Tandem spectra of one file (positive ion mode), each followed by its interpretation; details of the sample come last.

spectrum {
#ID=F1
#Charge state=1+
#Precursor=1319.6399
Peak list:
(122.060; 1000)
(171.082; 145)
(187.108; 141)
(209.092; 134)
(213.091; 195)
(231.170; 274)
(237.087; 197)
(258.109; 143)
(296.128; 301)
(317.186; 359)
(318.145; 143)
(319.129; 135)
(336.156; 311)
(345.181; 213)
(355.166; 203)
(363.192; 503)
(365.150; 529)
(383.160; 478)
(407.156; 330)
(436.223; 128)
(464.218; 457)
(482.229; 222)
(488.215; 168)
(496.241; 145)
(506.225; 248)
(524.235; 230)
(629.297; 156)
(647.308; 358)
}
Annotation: By mass alone: 122.060 C7H8NO+. No confident formula. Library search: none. tR 5.1 min.

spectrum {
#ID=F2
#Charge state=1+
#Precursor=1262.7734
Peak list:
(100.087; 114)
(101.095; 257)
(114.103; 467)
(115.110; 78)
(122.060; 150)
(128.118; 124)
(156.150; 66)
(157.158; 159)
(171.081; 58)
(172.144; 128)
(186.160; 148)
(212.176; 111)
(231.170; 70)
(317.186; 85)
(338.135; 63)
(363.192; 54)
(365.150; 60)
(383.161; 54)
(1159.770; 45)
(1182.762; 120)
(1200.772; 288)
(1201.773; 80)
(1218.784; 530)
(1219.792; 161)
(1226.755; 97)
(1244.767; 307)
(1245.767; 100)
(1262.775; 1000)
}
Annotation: Precursor loses 2 H2O to 1226.755, CO2 to 1218.784. By mass alone: 172.144 C8H18N3O+, 156.150 C8H18N3+, 128.118 C6H14N3+, 122.060 C7H8NO+, 114.103 C5H12N3+, 100.087 C4H10N3+. No confident formula. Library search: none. tR 5.2 min.

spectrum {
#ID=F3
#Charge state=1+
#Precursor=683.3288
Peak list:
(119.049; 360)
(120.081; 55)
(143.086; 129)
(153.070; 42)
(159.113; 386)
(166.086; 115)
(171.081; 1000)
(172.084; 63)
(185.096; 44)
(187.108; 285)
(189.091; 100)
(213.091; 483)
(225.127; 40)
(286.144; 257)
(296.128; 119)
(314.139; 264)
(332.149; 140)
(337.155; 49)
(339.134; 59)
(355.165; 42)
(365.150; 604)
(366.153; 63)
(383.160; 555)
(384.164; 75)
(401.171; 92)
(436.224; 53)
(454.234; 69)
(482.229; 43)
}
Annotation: By mass alone: 166.086 C9H12NO2+, 159.113 C7H15N2O2+, 143.086 C11H11+, 120.081 C8H10N+. Tentative formulas, best first: C35H47N4O10+ (score 0.13, explains 100%). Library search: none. tR 5.2 min.

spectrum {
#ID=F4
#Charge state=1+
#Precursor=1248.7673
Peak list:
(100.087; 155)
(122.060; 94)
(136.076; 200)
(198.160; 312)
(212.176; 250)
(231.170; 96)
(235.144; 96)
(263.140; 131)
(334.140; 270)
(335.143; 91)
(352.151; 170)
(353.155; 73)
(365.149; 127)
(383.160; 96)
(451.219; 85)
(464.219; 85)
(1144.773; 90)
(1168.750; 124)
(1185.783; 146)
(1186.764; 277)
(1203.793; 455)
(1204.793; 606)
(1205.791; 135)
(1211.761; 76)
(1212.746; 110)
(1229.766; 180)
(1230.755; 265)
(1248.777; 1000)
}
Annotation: Precursor loses H2O to 1230.755, 2 H2O to 1212.746. By mass alone: 136.076 C8H10NO+, 122.060 C7H8NO+, 100.087 C4H10N3+. Commonly read as 136.076 (tyrosine immonium), though other structures fit. No confident formula. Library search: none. tR 5.2 min.

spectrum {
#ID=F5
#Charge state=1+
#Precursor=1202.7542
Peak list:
(187.108; 30)
(195.077; 36) "C9H11N2O3+"
(231.171; 69) "C11H23N2O3+"
(240.098; 38) "C10H14N3O4+"
(258.109; 53) "C10H16N3O5+"
(294.145; 50) "C14H20N3O4+"
(300.193; 34) "C14H26N3O4+"
(301.119; 36) "C16H17N2O4+"
(312.156; 38) "C14H22N3O5+"
(371.193; 131)
(372.197; 35)
(389.203; 40) "C15H33O11+"
(400.187; 40) "C21H26N3O5+"
(452.250; 32) "C20H38NO10+"
(488.273; 40)
(565.267; 54)
(566.271; 33)
(1098.744; 85) "C58H104N3O16+ (C3H4O4 lost)"
(1122.745; 77) "C60H104N3O16+ (CH4O4 lost)"
(1140.753; 216) "C60H106N3O17+ (CH2O3 lost)"
(1141.757; 53)
(1157.770; 66)
(1158.764; 759) "C60H108N3O18+ (CO2 lost)"
(1159.766; 210)
(1166.731; 74) "C61H104N3O18+ (2 H2O lost)"
(1184.742; 208) "C61H106N3O19+ (H2O lost)"
(1185.748; 54)
(1202.754; 1000) "C61H108N3O20+ (precursor)"
}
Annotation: Ion formula probably C61H108N3O20+. (p = 0.54). tR 5.2 min.

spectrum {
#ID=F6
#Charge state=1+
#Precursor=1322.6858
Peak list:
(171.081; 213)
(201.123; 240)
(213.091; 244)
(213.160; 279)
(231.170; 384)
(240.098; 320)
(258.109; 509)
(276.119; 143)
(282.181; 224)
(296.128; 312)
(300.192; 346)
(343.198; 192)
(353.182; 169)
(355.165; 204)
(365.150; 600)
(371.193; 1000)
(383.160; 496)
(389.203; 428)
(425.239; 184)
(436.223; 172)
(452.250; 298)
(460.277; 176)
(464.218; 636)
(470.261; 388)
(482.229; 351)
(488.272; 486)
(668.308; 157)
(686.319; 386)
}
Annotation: No confident formula. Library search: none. tR 5.2 min.

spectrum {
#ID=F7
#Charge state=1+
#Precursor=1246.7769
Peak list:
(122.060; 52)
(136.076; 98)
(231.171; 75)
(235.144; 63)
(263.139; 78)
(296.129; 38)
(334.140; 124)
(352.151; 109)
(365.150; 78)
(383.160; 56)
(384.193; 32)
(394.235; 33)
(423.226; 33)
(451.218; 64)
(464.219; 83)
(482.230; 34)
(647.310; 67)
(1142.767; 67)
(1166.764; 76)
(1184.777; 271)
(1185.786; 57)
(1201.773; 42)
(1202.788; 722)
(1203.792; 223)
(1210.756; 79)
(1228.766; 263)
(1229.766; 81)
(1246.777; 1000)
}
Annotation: Precursor loses H2O to 1228.766, 2 H2O to 1210.756, CO2 to 1202.788. By mass alone: 136.076 C8H10NO+, 122.060 C7H8NO+. No confident formula. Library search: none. tR 5.2 min.

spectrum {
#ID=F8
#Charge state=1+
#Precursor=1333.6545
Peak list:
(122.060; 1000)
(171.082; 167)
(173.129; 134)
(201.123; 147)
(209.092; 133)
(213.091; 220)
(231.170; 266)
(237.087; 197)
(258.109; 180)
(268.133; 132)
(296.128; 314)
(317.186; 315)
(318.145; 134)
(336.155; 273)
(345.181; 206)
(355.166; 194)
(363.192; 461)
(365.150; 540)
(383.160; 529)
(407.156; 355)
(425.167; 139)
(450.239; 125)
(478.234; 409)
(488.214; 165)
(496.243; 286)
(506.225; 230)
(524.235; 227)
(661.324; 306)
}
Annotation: By mass alone: 173.129 C8H17N2O2+, 122.060 C7H8NO+. No confident formula. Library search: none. tR 5.2 min.

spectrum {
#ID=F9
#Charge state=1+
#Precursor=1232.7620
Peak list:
(122.060; 102) "C7H8NO+"
(231.171; 29)
(296.128; 38) "C18H18NO3+"
(317.186; 46) "C18H25N2O3+"
(320.124; 60) "C15H18N3O5+"
(338.135; 54) "C15H20N3O6+"
(363.192; 81) "C19H27N2O5+"
(365.150; 49) "C21H21N2O4+"
(383.160; 52) "C21H23N2O5+"
(409.209; 34)
(437.203; 41) "C19H33O11+"
(464.219; 46) "C26H30N3O5+"
(647.308; 33)
(1128.753; 67) "C59H106N3O17+ (C3H4O4 lost)"
(1134.745; 40)
(1152.752; 171) "C61H106N3O17+ (CH4O4 lost)"
(1153.756; 45)
(1170.763; 418) "C61H108N3O18+ (CH2O3 lost)"
(1171.765; 97)
(1178.733; 32)
(1187.792; 45)
(1188.773; 815) "C61H110N3O19+ (CO2 lost)"
(1189.776; 194)
(1196.742; 166) "C62H106N3O19+ (2 H2O lost)"
(1197.745; 50)
(1214.752; 403) "C62H108N3O20+ (H2O lost)"
(1215.756; 97)
(1232.763; 1000) "C62H110N3O21+ (precursor)"
}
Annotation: C62H110N3O21+; most likely C62H109N3O21 as [M+H]+. No structure assigned. (p = 0.78). tR 5.2 min.
Candidates for C62H109N3O21 [M+H]+, with the chance of each: CN=C(N)NCCCC=CCCCC(C)CC(C)C1OC(=O)C(C)C(O)CCC(C)C(O)CC(O)C(C)C(O)CCC(C)C(O)CC2(O)OC(CC(OC(=O)CC(O)O)CC(O)CC(O)C(C)C(O)C=CC=CC1C)CC(OC(=O)CC(=O)O)C2O: 10%; none of these: 90%

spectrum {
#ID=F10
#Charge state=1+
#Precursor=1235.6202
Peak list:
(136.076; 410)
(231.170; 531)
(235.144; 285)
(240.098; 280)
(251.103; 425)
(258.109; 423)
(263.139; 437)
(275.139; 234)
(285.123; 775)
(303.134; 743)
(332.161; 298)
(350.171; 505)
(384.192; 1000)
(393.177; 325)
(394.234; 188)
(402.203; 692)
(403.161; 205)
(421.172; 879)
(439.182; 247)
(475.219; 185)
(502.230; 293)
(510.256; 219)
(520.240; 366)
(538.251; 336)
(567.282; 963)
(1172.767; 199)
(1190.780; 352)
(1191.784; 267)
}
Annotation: By mass alone: 136.076 C8H10NO+. Commonly read as 136.076 (tyrosine immonium), though other structures fit. No confident formula. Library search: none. tR 5.2 min.

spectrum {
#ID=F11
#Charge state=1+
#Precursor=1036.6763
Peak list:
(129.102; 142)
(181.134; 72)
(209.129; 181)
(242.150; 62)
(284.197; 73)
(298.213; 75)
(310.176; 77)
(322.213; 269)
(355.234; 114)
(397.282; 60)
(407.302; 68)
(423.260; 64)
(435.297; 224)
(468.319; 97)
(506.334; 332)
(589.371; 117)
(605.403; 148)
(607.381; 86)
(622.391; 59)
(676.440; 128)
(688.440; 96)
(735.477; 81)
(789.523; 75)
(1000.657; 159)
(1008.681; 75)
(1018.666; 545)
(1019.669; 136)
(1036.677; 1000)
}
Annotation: Precursor loses H2O to 1018.666, CO to 1008.681, 2 H2O to 1000.657. By mass alone: 129.102 C6H13N2O+. No confident formula. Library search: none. tR 5.2 min.

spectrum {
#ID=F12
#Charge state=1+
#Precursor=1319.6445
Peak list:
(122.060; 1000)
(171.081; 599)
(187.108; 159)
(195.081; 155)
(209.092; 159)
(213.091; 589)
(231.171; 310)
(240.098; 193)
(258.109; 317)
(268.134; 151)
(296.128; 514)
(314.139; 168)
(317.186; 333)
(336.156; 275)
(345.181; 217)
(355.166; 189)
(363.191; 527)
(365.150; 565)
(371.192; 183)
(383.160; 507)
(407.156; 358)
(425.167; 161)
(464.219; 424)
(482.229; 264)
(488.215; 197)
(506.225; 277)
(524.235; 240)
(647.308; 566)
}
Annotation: By mass alone: 122.060 C7H8NO+. No confident formula. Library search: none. tR 5.2 min.

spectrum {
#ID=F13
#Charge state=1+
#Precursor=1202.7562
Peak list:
(231.170; 22)
(268.238; 30) "C15H30N3O+"
(390.348; 24)
(798.514; 26)
(1098.744; 67) "C58H104N3O16+ (C3H4O4 lost)"
(1122.743; 70) "C60H104N3O16+ (CH4O4 lost)"
(1123.748; 22)
(1140.753; 195) "C60H106N3O17+ (CH2O3 lost)"
(1141.755; 56)
(1157.776; 74)
(1158.764; 716) "C60H108N3O18+ (CO2 lost)"
(1159.769; 209)
(1166.733; 65) "C61H104N3O18+ (2 H2O lost)"
(1183.756; 22)
(1184.743; 178) "C61H106N3O19+ (H2O lost)"
(1185.746; 70)
(1202.754; 1000) "C61H108N3O20+ (precursor)"
}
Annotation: Ion formula probably C61H108N3O20+. (p = 0.54). tR 5.3 min.

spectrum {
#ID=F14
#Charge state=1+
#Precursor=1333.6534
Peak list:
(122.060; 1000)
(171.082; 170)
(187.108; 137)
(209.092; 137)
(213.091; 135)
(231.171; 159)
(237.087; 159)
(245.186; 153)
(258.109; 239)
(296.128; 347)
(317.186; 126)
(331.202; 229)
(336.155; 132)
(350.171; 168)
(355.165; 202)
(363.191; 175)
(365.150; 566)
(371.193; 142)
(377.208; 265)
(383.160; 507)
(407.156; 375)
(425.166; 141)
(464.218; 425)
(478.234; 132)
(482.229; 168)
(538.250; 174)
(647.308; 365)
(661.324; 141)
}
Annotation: By mass alone: 122.060 C7H8NO+. No confident formula. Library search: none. tR 5.3 min.

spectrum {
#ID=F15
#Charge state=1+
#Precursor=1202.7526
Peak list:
(258.109; 25)
(371.193; 29)
(1098.740; 80)
(1122.742; 74) "C60H104N3O16+ (CH4O4 lost)"
(1140.752; 230) "C60H106N3O17+ (CH2O3 lost)"
(1141.753; 67)
(1157.776; 67)
(1158.764; 753) "C60H108N3O18+ (CO2 lost)"
(1159.766; 208)
(1166.730; 72) "C61H104N3O18+ (2 H2O lost)"
(1183.748; 25)
(1184.743; 186) "C61H106N3O19+ (H2O lost)"
(1185.746; 58)
(1202.753; 1000) "C61H108N3O20+ (precursor)"
}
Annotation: Ion formula probably C61H108N3O20+. (p = 0.54). tR 5.3 min.

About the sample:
Source: Streptomyces sp.
Acquired on: Q Exactive
Study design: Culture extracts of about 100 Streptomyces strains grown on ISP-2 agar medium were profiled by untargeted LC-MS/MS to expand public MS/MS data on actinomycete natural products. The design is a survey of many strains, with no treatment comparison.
Preparation in this study: Strains grown 14 days at 28 C on solid ISP-2 in 96-deep-well plates, extracted with methanol by sonication, dried, redissolved in 50% methanol. Kinetex C18 UHPLC, Q Exactive, positive mode DDA.
Sample metadata: time: 14 days; method: C18 reversed phase, positive mode DDA, Q Exactive; material: culture extract; medium: ISP-2 agar; extract: methanol
Dataset: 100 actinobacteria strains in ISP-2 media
Keywords: Streptomyces, Natural Products, Actinobacteria
Repository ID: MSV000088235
